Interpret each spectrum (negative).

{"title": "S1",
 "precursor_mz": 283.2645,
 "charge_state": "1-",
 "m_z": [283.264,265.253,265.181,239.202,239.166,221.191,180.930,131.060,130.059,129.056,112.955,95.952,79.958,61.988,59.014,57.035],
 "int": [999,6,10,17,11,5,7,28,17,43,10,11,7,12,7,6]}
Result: Best ion formula, uncertain: C18H35O2-. A better scan would help confirm this. Elutes at 0.9 min. Energy setting: 77.

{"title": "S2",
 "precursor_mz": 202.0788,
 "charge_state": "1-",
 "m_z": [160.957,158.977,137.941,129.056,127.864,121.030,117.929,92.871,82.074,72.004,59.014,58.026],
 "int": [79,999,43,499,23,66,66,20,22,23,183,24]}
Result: Unassigned. Elutes at 1.0 min. Energy setting: 77.

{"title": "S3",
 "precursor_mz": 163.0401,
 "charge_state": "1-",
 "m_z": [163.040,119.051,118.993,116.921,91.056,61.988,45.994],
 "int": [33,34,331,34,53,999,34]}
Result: The ion is C9H7O3-. Much of the strong signal is not assigned to this ion. Elutes at 1.0 min. Energy setting: 77.

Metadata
Organism or sample type: Mus musculus
Instrument: Thermo orbitrap exploris 240
Run details: genotype: control (empty vector); material: differentiated brown adipocytes; treatment: unlabeled BCAA; chromatography: HILIC; ACQUITY UPLC BEH Amide (100 × 2.1mm, 1.7um)
Study: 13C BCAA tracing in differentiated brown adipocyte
